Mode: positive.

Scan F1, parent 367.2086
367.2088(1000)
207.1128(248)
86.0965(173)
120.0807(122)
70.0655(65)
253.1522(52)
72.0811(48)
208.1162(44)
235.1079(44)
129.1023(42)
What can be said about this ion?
Fragments with one fitting formula: 120.0807 C8H10N+, 86.0965 C5H12N+, 72.0811 C4H10N+, 70.0655 C4H8N+. tR 2.5 min.

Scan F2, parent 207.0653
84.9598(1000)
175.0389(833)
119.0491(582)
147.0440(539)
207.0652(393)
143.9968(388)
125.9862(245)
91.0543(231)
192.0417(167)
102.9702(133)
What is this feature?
Tentatively Sinapic acid, COc1cc(C=CC(=O)O)cc(OC)c1O (C11H12O5, [M+H-H2O]+). Class: Cinnamic acids and derivatives. Confidence 0.66. tR 2.5 min.
Structure candidates for C11H12O5 [M+H-H2O]+, most likely first: Sinapic acid, COc1cc(C=CC(=O)O)cc(OC)c1O: 66% | none of these: 34%
Assigned peaks: 91.0543 C7H7+ | 119.0491 C8H7O+ (loss of C3H4O3) | 147.0440 C9H7O2+ (loss of C2H4O2) | 175.0389 C10H7O3+ (loss of CH4O) | 192.0417 C10H8O4+• | 207.0652 precursor

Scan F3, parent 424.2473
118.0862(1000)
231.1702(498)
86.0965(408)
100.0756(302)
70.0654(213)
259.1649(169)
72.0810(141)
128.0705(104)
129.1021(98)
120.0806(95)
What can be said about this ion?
Ranked ion formulas (unconfirmed): C18H38N3O6S+, score 0.12. Fragments with one fitting formula: 120.0806 C8H10N+, 118.0862 C5H12NO2+, 86.0965 C5H12N+, 72.0810 C4H10N+, 70.0654 C4H8N+. tR 2.4 min.

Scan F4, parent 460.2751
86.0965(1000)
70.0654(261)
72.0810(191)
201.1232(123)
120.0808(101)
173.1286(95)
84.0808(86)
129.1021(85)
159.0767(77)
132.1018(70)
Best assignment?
Tentative composition C20H38N5O7+. This scan alone may not settle the call. Confidence 0.79. tR 2.4 min.
Assigned peaks: 70.0654 C4H8N+ | 72.0810 C4H10N+ | 84.0808 C5H10N+ | 86.0965 C5H12N+ | 120.0808 C8H10N+ | 132.1018 C6H14NO2+ | 159.0767 C6H11N2O3+ | 173.1286 C8H17N2O2+ | 201.1232 C9H17N2O3+

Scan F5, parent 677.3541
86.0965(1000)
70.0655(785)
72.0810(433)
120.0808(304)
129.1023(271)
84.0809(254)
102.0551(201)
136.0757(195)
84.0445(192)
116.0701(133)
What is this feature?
Fragments with one fitting formula: 120.0808 C8H10N+, 116.0701 C5H10NO2+, 102.0551 C4H8NO2+, 86.0965 C5H12N+, 84.0809 C5H10N+, 84.0445 C4H6NO+, 72.0810 C4H10N+, 70.0655 C4H8N+. tR 2.4 min.

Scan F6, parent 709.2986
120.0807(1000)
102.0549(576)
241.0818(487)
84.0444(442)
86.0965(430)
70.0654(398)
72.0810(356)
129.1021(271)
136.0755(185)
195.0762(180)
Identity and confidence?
Fragments with one fitting formula: 120.0807 C8H10N+, 102.0549 C4H8NO2+, 86.0965 C5H12N+, 84.0444 C4H6NO+, 72.0810 C4H10N+, 70.0654 C4H8N+. tR 2.4 min.

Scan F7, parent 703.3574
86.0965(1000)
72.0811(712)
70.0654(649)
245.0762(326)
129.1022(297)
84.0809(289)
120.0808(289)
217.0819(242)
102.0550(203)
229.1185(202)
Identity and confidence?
Fragments with one fitting formula: 120.0808 C8H10N+, 102.0550 C4H8NO2+, 86.0965 C5H12N+, 84.0809 C5H10N+, 72.0811 C4H10N+, 70.0654 C4H8N+. tR 2.4 min.

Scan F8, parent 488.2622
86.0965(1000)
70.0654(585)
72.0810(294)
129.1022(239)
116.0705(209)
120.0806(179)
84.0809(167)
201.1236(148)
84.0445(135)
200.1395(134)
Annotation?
Fragments with one fitting formula: 120.0806 C8H10N+, 116.0705 C5H10NO2+, 86.0965 C5H12N+, 84.0809 C5H10N+, 84.0445 C4H6NO+, 72.0810 C4H10N+, 70.0654 C4H8N+. tR 2.4 min.

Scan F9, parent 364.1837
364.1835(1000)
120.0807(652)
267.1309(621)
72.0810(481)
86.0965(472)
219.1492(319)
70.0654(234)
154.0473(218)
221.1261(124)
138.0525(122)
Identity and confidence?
Fragments with one fitting formula: 120.0807 C8H10N+, 86.0965 C5H12N+, 72.0810 C4H10N+, 70.0654 C4H8N+. tR 2.4 min.

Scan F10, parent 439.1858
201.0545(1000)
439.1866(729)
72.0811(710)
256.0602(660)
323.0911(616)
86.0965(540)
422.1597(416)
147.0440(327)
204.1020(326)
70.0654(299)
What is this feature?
Likely formula C24H26N2O6 ([M+H]+, ion C24H27N2O6+). Confidence 0.83. tR 2.5 min.
Assigned peaks: 70.0654 C4H8N+ | 72.0811 C4H10N+ | 86.0965 C5H12N+ | 147.0440 C9H7O2+ | 201.0545 C12H9O3+ | 204.1020 C12H14NO2+ | 256.0602 C14H10NO4+ | 323.0911 C19H15O5+ | 422.1597 C24H24NO6+ (loss of NH3) | 439.1866 precursor

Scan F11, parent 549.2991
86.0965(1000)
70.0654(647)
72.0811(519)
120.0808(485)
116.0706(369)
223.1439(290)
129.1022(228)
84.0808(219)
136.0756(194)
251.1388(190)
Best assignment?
Likely formula C24H42N6O7 ([M+Na]+, ion C24H42N6NaO7+). This ion alone may not settle the call. Confidence 0.74. tR 2.5 min.
Assigned peaks: 70.0654 C4H8N+ | 72.0811 C4H10N+ | 84.0808 C5H10N+ | 86.0965 C5H12N+ | 116.0706 C5H10NO2+ | 120.0808 C8H10N+ | 136.0756 C8H10NO+ | 223.1439 C12H19N2O2+

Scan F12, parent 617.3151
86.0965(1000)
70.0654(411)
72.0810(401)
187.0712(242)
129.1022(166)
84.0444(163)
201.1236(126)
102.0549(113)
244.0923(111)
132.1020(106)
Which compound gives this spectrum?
Tentative composition C26H45N6O11+. This spectrum alone may not be enough to confirm it. Confidence 0.72. tR 2.3 min.
Assigned peaks: 70.0654 C4H8N+ | 72.0810 C4H10N+ | 84.0444 C4H6NO+ | 86.0965 C5H12N+ | 102.0549 C4H8NO2+ | 132.1020 C6H14NO2+ | 187.0712 C7H11N2O4+ | 201.1236 C9H17N2O3+ | 244.0923 C9H14N3O5+

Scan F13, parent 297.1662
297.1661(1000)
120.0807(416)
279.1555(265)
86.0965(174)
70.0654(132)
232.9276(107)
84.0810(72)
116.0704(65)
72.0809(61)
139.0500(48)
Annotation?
Ranked ion formulas (unconfirmed): C11H25N2O7+, score 0.11. Neutral losses: H2O to 279.1555. Fragments with one fitting formula: 116.0704 C5H10NO2+, 86.0965 C5H12N+, 84.0810 C5H10N+, 72.0809 C4H10N+, 70.0654 C4H8N+. tR 2.3 min.

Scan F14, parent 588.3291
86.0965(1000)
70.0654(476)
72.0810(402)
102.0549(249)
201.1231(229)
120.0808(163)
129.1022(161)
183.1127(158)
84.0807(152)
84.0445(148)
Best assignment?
Fragments with one fitting formula: 120.0808 C8H10N+, 102.0549 C4H8NO2+, 86.0965 C5H12N+, 84.0807 C5H10N+, 84.0445 C4H6NO+, 72.0810 C4H10N+, 70.0654 C4H8N+. tR 2.4 min.

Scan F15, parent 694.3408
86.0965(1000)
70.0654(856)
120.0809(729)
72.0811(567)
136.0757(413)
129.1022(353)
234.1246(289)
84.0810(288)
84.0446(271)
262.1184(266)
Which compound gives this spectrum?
Fragments with one fitting formula: 120.0809 C8H10N+, 86.0965 C5H12N+, 84.0810 C5H10N+, 84.0446 C4H6NO+, 72.0811 C4H10N+, 70.0654 C4H8N+. tR 2.5 min.

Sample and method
Species: Mus musculus
Acquired on: Q Exactive
Preparation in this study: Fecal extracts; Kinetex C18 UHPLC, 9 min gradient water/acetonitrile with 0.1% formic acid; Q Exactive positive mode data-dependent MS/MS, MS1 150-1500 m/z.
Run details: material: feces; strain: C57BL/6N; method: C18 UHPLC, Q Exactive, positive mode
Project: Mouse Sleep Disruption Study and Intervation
